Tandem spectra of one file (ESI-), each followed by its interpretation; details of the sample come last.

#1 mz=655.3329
    209.118 = 100 C12H17O3-
    227.129 = 6 C12H19O4-
    253.092 = 5 C9H17O8-
Annotation: C33H51O13-; most likely C33H52O13 as [M-H]-. No structure assigned. Collision energy 27.5.

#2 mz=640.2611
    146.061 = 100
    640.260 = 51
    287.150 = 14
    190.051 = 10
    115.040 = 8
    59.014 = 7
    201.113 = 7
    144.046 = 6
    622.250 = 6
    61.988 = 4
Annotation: Tentative formulas, best first: C30H42NO14-, score 0.80; C34H44NO7P2-, score 0.20. If right, neutral C30H43NO14, [M-H]-. Assuming C30H42NO14-: peaks explained: 622.250 C30H40NO13-, 287.150 C14H23O6-, 201.113 C10H17O4-, 190.051 C10H8NO3-, 146.061 C9H8NO-, 144.046 C9H6NO-, 115.040 C5H7O3-, 59.014 C2H3O2-. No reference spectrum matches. Collision energy 27.5.

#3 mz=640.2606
    59.014 = 100 C2H3O2-
    388.176 = 15 C21H26NO6-
    562.230 = 12 C28H36NO11-
    580.240 = 8 C28H38NO12-
    206.082 = 5 C11H12NO3-
Annotation: Best ion formula, uncertain: C30H42NO14-. Collision energy 27.5.

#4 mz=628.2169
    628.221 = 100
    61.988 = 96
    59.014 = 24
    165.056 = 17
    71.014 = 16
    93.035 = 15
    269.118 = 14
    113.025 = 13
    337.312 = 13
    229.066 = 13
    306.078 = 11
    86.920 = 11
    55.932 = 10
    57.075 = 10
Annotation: Small ions: 113.025 C5H5O3-, 93.035 C6H5O-, 71.014 C3H3O2-, 59.014 C2H3O2-. No formula scored well. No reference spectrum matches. Collision energy 27.5.

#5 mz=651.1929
    363.202 = 100
    153.019 = 60 C7H5O4-
    109.029 = 51 C6H5O2-
    59.014 = 49 C2H3O2-
    71.014 = 28 C3H3O2-
    101.024 = 25 C4H5O3-
    503.192 = 23 C26H31O10-
    113.024 = 23 C5H5O3-
    152.012 = 21 C7H4O4-•
    537.327 = 21
    85.030 = 17 C4H5O2-
    108.022 = 16 C6H4O2-•
    364.206 = 16
    607.203 = 15 C29H35O14-
    89.024 = 13 C3H5O3-
    73.029 = 10 C3H5O2-
    315.073 = 9 C13H15O9-
    547.181 = 8 C27H31O12-
Annotation: C30H35O16-; most likely C30H36O16 as [M-H]-. No structure assigned. Collision energy 27.5.

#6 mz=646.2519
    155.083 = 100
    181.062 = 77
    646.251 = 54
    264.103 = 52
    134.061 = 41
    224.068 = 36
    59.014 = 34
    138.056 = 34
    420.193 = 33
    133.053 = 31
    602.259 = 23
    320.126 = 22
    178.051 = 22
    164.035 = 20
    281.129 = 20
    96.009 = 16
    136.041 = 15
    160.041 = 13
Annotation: Small ions: 155.083 C7H11N2O2-, 138.056 C7H8NO2-, 96.009 C4H2NO2-, 59.014 C2H3O2-. Tentative formulas, best first: C33H36N5O9-, score 0.26. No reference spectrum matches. Collision energy 27.5.

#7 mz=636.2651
    636.265 = 100 C31H42NO13- (precursor)
    59.014 = 90 C2H3O2-
    576.245 = 58 C29H38NO11-
    112.017 = 31 C5H4O3-•
    127.040 = 27 C6H7O3-
    594.255 = 26 C29H40NO12-
    113.025 = 20 C5H5O3-
    71.014 = 19 C3H3O2-
    101.024 = 17 C4H5O3-
    55.019 = 16 C3H3O-
    73.029 = 16 C3H5O2-
    144.006 = 13 C5H4O5-•
    89.025 = 9 C3H5O3-
    508.220 = 9 C25H34NO10-
    562.229 = 7 C28H36NO11-
    85.029 = 6 C4H5O2-
    448.197 = 6 C23H30NO8-
    83.014 = 6 C4H3O2-
Annotation: Best ion formula, uncertain: C31H42NO13-. Collision energy 27.5.

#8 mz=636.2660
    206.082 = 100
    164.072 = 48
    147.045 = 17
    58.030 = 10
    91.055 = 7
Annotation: Tentative formulas, best first: C31H42NO13-, score 0.88. If right, neutral C31H43NO13, [M-H]-. Assuming C31H42NO13-: main product ions: 206.082 C11H12NO3-, 164.072 C9H10NO2-, 147.045 C9H7O2-, 91.055 C7H7-, 58.030 C2H4NO-. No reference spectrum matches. Collision energy 27.5.

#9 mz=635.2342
    59.014 = 100 C2H3O2-
    137.061 = 66 C8H9O2-
    187.113 = 15 C13H15O-
    531.320 = 10
    71.014 = 9 C3H3O2-
    137.025 = 9 C7H5O3-
    93.035 = 8 C6H5O-
    591.342 = 7
    101.024 = 7 C4H5O3-
    113.024 = 7 C5H5O3-
    139.040 = 7 C7H7O3-
    591.248 = 7
    161.134 = 7 C12H17-
    123.045 = 6 C7H7O2-
    349.165 = 6 C19H25O6-
    205.124 = 5 C13H17O2-
    521.335 = 5
    89.024 = 5 C3H5O3-
Annotation: Best ion formula, uncertain: C31H39O14-. Collision energy 27.5.

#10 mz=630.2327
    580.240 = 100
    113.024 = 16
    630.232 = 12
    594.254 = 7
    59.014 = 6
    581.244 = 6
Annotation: Tentative formulas, best first: C28H41NO13P-, score 0.67. If right, neutral C28H42NO13P, [M-H]-. Assuming C28H41NO13P-: assigned ions: 113.024 C5H5O3-, 59.014 C2H3O2-. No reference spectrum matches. Collision energy 27.5.

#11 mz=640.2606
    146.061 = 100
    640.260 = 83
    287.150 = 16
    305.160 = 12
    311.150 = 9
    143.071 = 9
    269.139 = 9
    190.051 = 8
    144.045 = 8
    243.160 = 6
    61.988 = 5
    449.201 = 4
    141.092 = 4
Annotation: Tentative formulas, best first: C30H42NO14-, score 0.68; C34H44NO7P2-, score 0.32. If right, neutral C30H43NO14, [M-H]-. Assuming C30H42NO14-: assigned ions: 311.150 C16H23O6-, 305.160 C14H25O7-, 287.150 C14H23O6-, 269.139 C14H21O5-, 243.160 C13H23O4-, 190.051 C10H8NO3-, 146.061 C9H8NO-, 144.045 C9H6NO-, 143.071 C7H11O3-, 141.092 C8H13O2-. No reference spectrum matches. Collision energy 27.5.

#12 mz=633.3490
    519.317 = 100 C26H47O10-
    59.014 = 71 C2H3O2-
    113.024 = 23 C5H5O3-
    71.014 = 18 C3H3O2-
    101.024 = 17 C4H5O3-
    85.029 = 9 C4H5O2-
    73.029 = 9 C3H5O2-
    89.024 = 7 C3H5O3-
    520.321 = 6
    227.165 = 5 C13H23O3-
    389.218 = 5 C19H33O8-
    161.046 = 5 C6H9O5-
    83.014 = 5 C4H3O2-
Annotation: Best ion formula, uncertain: C31H53O13-. Collision energy 27.5.

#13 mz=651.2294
    165.056 = 100 C9H9O3-
    195.066 = 91 C10H11O4-
    150.032 = 66 C8H6O3-•
    375.144 = 60 C20H23O7-
    327.124 = 41 C19H19O5-
    179.071 = 36 C10H11O3-
    113.024 = 30 C5H5O3-
    297.113 = 29 C18H17O4-
    149.024 = 27 C8H5O3-
    345.134 = 27 C19H21O6-
    164.048 = 15 C9H8O3-•
    151.040 = 15 C8H7O3-
    282.090 = 14 C17H14O4-•
    146.037 = 14 C9H6O2-•
    267.066 = 13 C16H11O4-
    312.100 = 11 C18H16O5-•
    136.016 = 10
    69.035 = 8 C4H5O-
Annotation: Best ion formula, uncertain: C31H39O15-. Collision energy 27.5.

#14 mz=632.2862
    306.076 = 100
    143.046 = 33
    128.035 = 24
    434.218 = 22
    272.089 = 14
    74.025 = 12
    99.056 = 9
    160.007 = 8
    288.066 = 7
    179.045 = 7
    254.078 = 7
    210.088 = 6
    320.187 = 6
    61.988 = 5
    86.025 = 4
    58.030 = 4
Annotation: Small ions: 143.046 C5H7N2O3-, 128.035 C5H6NO3-, 99.056 C4H7N2O-, 74.025 C2H4NO2-. No formula scored well. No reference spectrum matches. Collision energy 27.5.

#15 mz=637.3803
    523.348 = 100 C26H51O10-
    59.014 = 42 C2H3O2-
    71.014 = 22 C3H3O2-
    113.024 = 21 C5H5O3-
    101.024 = 14 C4H5O3-
    89.024 = 12 C3H5O3-
    85.029 = 8 C4H5O2-
    524.352 = 8
    361.295 = 7 C20H41O5-
    73.029 = 5 C3H5O2-
    119.035 = 4 C4H7O4-
    69.035 = 4 C4H5O-
Annotation: Best ion formula, uncertain: C31H57O13-. Collision energy 27.5.

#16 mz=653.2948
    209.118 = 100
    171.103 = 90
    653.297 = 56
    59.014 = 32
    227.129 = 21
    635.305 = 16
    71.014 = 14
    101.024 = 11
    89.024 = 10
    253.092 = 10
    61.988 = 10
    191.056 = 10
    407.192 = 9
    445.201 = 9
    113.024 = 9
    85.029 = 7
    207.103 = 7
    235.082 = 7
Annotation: Small ions: 171.103 C9H15O3-, 113.024 C5H5O3-, 101.024 C4H5O3-, 89.024 C3H5O3-, 85.029 C4H5O2-, 71.014 C3H3O2-, 59.014 C2H3O2-. No formula scored well. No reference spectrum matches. Collision energy 27.5.

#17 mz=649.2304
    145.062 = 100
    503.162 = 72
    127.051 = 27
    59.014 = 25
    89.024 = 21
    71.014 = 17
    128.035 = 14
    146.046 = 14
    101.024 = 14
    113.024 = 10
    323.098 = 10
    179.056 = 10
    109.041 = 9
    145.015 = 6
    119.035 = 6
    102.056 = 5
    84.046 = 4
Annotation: Small ions: 146.046 C5H8NO4-, 145.062 C5H9N2O3-, 145.015 C5H5O5-, 128.035 C5H6NO3-, 127.051 C5H7N2O2-, 119.035 C4H7O4-, 113.024 C5H5O3-, 109.041 C5H5N2O-, 101.024 C4H5O3-, 89.024 C3H5O3-, 71.014 C3H3O2-, 59.014 C2H3O2-. No formula scored well. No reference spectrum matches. Collision energy 27.5.

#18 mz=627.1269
    125.024 = 100 C6H5O3-
    591.151 = 27 C31H27O12-
    161.024 = 18 C9H5O3-
    439.103 = 13 C23H19O9-
    57.034 = 13 C3H5O-
    137.024 = 12 C7H5O3-
    146.061 = 10
    303.088 = 7 C16H15O6-
    352.104 = 7
    61.988 = 6
    465.116 = 6
    287.057 = 5 C15H11O6-
    59.014 = 5 C2H3O2-
    299.056 = 4 C16H11O6-
Annotation: C31H28ClO12-; most likely C31H28O12 as [M+Cl]-. No structure assigned. Collision energy 27.5.

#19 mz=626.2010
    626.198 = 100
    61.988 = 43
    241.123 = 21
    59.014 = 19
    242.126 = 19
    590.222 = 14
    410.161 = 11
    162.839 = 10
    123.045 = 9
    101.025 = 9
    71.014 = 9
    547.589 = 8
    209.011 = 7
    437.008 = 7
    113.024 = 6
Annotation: Small ions: 123.045 C7H7O2-, 101.025 C4H5O3-, 71.014 C3H3O2-, 59.014 C2H3O2-. No formula scored well. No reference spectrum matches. Collision energy 27.5.

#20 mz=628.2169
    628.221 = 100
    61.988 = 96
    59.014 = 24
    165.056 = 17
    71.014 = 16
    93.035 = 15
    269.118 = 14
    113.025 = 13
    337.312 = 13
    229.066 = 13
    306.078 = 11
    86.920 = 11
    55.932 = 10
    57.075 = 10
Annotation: Small ions: 113.025 C5H5O3-, 93.035 C6H5O-, 71.014 C3H3O2-, 59.014 C2H3O2-. No formula scored well. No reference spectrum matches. Collision energy 27.5.

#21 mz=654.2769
    594.255 = 100 C29H40NO12-
    59.014 = 47 C2H3O2-
    113.025 = 12 C5H5O3-
    127.040 = 12 C6H7O3-
    112.017 = 12 C5H4O3-•
    580.240 = 10 C28H38NO12-
    71.014 = 9 C3H3O2-
    595.259 = 8
    101.024 = 7 C4H5O3-
    89.024 = 6 C3H5O3-
    61.988 = 6
    55.019 = 5 C3H3O-
    466.208 = 5 C23H32NO9-
Annotation: Best ion formula, uncertain: C31H44NO14-. Collision energy 27.5.

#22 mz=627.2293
    59.014 = 100 C2H3O2-
    243.102 = 87 C15H15O3-
    405.155 = 68 C21H25O8-
    357.133 = 62 C20H21O6-
    225.076 = 52 C11H13O5-
    195.066 = 38 C10H11O4-
    137.061 = 30 C8H9O2-
    88.988 = 29 C2HO4-
    165.019 = 27 C8H5O4-
    180.042 = 25 C9H8O4-•
    179.071 = 23 C10H11O3-
    342.111 = 21 C19H18O6-•
    327.086 = 17
    89.025 = 13 C3H5O3-
    179.035 = 13 C9H7O4-
    146.037 = 10 C9H6O2-•
    164.048 = 8
    210.054 = 7
Annotation: Tentatively COc1cc(C=CCO)ccc1OC(CO)C(O)c1cc(OC)c(OC2OC(CO)C(O)C(O)C2O)c(OC)c1 or a related isomer (C27H36O13, [M+CH3COO]-). Collision energy 27.5.
Candidates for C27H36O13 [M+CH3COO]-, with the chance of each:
  COc1cc(C=CCO)ccc1OC(CO)C(O)c1cc(OC)c(OC2OC(CO)C(O)C(O)C2O)c(OC)c1, p=35%
  COc1cc(C=CCO)ccc1OC(CO)C(OC1OC(CO)C(O)C(O)C1O)c1cc(OC)c(O)c(OC)c1, p=10%
  Citrusin B, COc1cc(C(O)C(CO)Oc2c(OC)cc(C=CCO)cc2OC)ccc1OC1OC(CO)C(O)C(O)C1O, p=7%
  none of these, p=48%

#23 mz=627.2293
    195.066 = 100 C10H11O4-
    165.056 = 77 C9H9O3-
    150.032 = 58 C8H6O3-•
    209.082 = 48 C11H13O4-
    59.014 = 45 C2H3O2-
    303.123 = 20 C17H19O5-
    405.155 = 20 C21H25O8-
    151.040 = 20 C8H7O3-
    465.176 = 14 C23H29O10-
    179.035 = 12 C9H7O4-
    194.058 = 12 C10H10O4-•
    302.116 = 10
    122.037 = 9
    123.045 = 8 C7H7O2-
    149.024 = 8 C8H5O3-
    627.237 = 7
    161.025 = 7 C9H5O3-
    227.071 = 6 C14H11O3-
Annotation: Tentatively Citrusin B, COc1cc(C(O)C(CO)Oc2c(OC)cc(C=CCO)cc2OC)ccc1OC1OC(CO)C(O)C(O)C1O or a related isomer (C27H36O13, [M+CH3COO]-). Collision energy 27.5.
Candidates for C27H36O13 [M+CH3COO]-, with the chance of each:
  Citrusin B, COc1cc(C(O)C(CO)Oc2c(OC)cc(C=CCO)cc2OC)ccc1OC1OC(CO)C(O)C(O)C1O, p=38%
  none of these, p=62%

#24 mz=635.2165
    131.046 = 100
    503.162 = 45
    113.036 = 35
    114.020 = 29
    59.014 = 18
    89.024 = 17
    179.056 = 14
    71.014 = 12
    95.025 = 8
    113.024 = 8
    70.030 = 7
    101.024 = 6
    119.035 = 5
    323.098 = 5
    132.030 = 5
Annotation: Small ions: 114.020 C4H4NO3-, 113.036 C4H5N2O2-, 113.024 C5H5O3-, 101.024 C4H5O3-, 95.025 C4H3N2O-, 89.024 C3H5O3-, 71.014 C3H3O2-, 70.030 C3H4NO-, 59.014 C2H3O2-. Tentative formulas, best first: C23H35N6O15-, score 0.11. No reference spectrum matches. Collision energy 27.5.

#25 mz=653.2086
    243.102 = 100 C15H15O3-
    447.166 = 38 C23H27O9-
    152.048 = 21 C8H8O3-•
    151.040 = 8 C8H7O3-
    405.156 = 8 C21H25O8-
    59.014 = 5 C2H3O2-
    244.106 = 4
Annotation: C30H37O16-; most likely C30H38O16 as [M-H]-. No structure assigned. Collision energy 27.5.

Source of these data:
Source given for the study: Stemona japonica
Instrument: Q Exactive
Dataset: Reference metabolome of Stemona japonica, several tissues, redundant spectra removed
